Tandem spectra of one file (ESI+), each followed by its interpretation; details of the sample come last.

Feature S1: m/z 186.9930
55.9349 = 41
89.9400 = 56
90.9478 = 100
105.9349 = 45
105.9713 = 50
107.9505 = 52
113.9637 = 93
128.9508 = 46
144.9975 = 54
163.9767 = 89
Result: Likely inorganic or metal-containing ion.

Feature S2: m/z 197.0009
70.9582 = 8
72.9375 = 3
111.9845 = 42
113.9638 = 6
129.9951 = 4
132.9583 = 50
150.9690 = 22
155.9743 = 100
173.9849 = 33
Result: Likely inorganic or metal-containing ion.

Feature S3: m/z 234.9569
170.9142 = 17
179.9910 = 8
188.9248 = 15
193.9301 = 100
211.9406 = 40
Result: Likely inorganic or metal-containing ion.

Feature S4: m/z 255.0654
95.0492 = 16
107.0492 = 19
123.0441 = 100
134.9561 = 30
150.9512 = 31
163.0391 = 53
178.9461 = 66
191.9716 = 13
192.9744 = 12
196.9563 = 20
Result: Ion C15H11O4+, likely [M+H]+ of C15H10O4; structure open.

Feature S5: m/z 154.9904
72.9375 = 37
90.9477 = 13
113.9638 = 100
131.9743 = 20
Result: Likely inorganic or metal-containing ion.

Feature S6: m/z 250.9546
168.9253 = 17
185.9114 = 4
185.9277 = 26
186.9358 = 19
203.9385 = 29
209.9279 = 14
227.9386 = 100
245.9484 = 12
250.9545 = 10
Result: Likely inorganic or metal-containing ion.

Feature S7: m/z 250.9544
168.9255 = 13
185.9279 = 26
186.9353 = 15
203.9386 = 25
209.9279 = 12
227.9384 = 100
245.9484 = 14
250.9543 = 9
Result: Likely inorganic or metal-containing ion.

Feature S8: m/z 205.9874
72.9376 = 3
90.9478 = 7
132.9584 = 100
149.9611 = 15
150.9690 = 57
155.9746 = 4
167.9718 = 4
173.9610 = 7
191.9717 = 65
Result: Likely inorganic or metal-containing ion.

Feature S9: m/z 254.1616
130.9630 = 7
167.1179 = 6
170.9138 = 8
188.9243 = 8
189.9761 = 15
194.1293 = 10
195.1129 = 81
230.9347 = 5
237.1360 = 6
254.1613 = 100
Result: Tentatively Verpacamide A, NC(N)=NCCCC1NC(=O)C2CCCN2C1=O or a related isomer (C11H19N5O2, [M+H]+). Likely class: Carboxylic acids and derivatives.
Peak assignments: 167.1179 C9H15N2O+ (C2H5N3O lost); 194.1293 C10H16N3O+ (CH4N2O lost); 195.1129 C10H15N2O2+ (CH5N3 lost); 254.1613 C11H20N5O2+ precursor
Chance of each structure for C11H19N5O2 [M+H]+: Verpacamide A, NC(N)=NCCCC1NC(=O)C2CCCN2C1=O: 0.69; something else: 0.31

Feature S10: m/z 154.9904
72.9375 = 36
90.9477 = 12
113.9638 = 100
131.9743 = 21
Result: Likely inorganic or metal-containing ion.

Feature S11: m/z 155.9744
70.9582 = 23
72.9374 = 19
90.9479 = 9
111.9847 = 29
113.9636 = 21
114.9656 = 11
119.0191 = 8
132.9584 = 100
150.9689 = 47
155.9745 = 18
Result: Likely inorganic or metal-containing ion.

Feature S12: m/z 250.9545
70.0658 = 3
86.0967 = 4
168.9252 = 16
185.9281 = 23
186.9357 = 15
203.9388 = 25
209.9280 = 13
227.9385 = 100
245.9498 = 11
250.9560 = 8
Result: Likely inorganic or metal-containing ion.

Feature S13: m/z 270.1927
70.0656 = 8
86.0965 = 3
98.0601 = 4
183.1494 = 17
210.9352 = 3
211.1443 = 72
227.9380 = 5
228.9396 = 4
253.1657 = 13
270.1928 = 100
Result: Tentatively cyclo(L-Leu-Arg), CC(C)CC1NC(=O)C(CCCNC(=N)N)NC1=O or a related isomer (C12H23N5O2, [M+H]+). Likely class: Carboxylic acids and derivatives.
Peak assignments: 70.0656 C4H8N+; 98.0601 C5H8NO+; 183.1494 C10H19N2O+ (C2H5N3O lost); 211.1443 C11H19N2O2+ (CH5N3 lost); 253.1657 C12H21N4O2+ (NH3 lost); 270.1928 C12H24N5O2+ precursor
Chance of each structure for C12H23N5O2 [M+H]+: cyclo(L-Leu-Arg), CC(C)CC1NC(=O)C(CCCNC(=N)N)NC1=O: 0.44; CCC(C)C1NC(=O)C(CCCNC(=N)N)NC1=O (in silico): 0.07; something else: 0.49

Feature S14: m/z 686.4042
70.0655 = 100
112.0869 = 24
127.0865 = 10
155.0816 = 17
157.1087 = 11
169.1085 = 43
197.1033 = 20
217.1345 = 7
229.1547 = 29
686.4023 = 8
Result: Unassigned.

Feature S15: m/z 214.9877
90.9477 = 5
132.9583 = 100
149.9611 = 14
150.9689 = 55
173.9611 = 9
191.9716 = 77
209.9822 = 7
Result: Likely inorganic or metal-containing ion.

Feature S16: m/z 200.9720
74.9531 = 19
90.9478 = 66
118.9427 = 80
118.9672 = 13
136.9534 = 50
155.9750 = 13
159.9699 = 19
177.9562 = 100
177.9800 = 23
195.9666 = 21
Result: Likely inorganic or metal-containing ion.

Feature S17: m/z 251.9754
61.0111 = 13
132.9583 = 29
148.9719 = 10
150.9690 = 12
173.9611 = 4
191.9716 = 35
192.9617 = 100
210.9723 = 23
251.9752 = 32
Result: Likely inorganic or metal-containing ion.

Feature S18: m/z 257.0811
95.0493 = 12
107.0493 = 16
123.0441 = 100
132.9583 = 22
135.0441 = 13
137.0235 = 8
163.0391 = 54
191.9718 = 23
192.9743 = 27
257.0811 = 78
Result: [M+H]+ of C15H12O4, probably Dihydrodaidzein, O=C1c2ccc(O)cc2OCC1c1ccc(O)cc1. Likely class: Isoflavonoids.
Peak assignments: 95.0493 C6H7O+; 107.0493 C7H7O+; 123.0441 C7H7O2+; 135.0441 C8H7O2+; 137.0235 C7H5O3+; 163.0391 C9H7O3+ (C6H6O lost); 257.0811 C15H13O4+ precursor
Chance of each structure for C15H12O4 [M+H]+: Dihydrodaidzein, O=C1c2ccc(O)cc2OCC1c1ccc(O)cc1: 0.79; 5-hydroxy-3-(4-hydroxyphenyl)-2,3-dihydrochromen-4-one, O=C1c2c(O)cccc2OCC1c1ccc(O)cc1: 0.05; something else: 0.16

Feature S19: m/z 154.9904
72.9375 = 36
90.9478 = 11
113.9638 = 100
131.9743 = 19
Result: Likely inorganic or metal-containing ion.

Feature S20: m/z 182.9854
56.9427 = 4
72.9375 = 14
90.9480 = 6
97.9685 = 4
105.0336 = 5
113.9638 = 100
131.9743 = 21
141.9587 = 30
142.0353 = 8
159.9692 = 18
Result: Likely inorganic or metal-containing ion.

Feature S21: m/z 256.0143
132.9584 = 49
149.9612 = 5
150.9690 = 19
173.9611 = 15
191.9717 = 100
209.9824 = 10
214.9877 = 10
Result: Likely inorganic or metal-containing ion.

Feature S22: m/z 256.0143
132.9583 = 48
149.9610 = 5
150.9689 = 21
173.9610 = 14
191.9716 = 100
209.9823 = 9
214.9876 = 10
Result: Likely inorganic or metal-containing ion.

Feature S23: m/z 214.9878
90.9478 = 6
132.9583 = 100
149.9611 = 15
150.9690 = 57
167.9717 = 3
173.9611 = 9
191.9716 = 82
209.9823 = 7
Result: Likely inorganic or metal-containing ion.

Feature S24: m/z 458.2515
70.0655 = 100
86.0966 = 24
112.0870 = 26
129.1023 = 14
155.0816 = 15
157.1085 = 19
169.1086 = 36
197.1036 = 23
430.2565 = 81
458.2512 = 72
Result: Tentative composition C22H32N7O4+. Likely class: Carboxylic acids and derivatives.
Peak assignments: 70.0655 C4H8N+; 86.0966 C5H12N+; 112.0870 C5H10N3+; 129.1023 C6H13N2O+; 155.0816 C7H11N2O2+; 157.1085 C6H13N4O+; 169.1086 C7H13N4O+; 197.1036 C8H13N4O2+; 430.2565 C21H32N7O3+ (CO lost); 458.2512 C22H32N7O4+ precursor
Chance of each structure for C22H31N7O4 [M+H]+: N=C(N)NCCCC1NC(=O)CNC(=O)C2CCCN2C(=O)C(Cc2ccccc2)NC1=O (in silico): 0.08; N=C(N)NCCCC1NC(=O)C(Cc2ccccc2)NC(=O)C2CCCN2C(=O)CNC1=O (in silico): 0.04; something else: 0.88

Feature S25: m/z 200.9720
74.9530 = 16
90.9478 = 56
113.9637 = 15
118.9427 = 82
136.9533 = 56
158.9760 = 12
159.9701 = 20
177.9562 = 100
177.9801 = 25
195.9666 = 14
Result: Likely inorganic or metal-containing ion.

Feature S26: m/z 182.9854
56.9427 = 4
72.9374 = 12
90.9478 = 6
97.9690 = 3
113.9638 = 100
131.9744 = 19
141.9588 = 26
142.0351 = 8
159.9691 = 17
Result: Likely inorganic or metal-containing ion.

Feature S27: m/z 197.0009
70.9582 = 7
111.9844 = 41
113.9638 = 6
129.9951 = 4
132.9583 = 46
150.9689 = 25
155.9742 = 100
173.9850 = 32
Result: Likely inorganic or metal-containing ion.

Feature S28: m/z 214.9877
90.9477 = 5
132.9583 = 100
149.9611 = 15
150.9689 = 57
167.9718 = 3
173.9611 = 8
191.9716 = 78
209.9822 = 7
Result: Likely inorganic or metal-containing ion.

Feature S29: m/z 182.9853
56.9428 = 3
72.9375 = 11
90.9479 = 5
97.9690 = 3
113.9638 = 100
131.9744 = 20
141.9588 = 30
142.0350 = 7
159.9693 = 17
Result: Likely inorganic or metal-containing ion.

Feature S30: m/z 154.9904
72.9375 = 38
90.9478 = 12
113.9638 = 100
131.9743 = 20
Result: Likely inorganic or metal-containing ion.

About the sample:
Organism or sample type: Eubacterium ramulus
MS platform: Q Exactive
Setting: anaerobic
Extract: methanol-water 1:1
Medium: PBS 1x enriched with chemical compounds
Method: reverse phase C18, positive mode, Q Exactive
Time: 72 h
Material: bacterial culture
Data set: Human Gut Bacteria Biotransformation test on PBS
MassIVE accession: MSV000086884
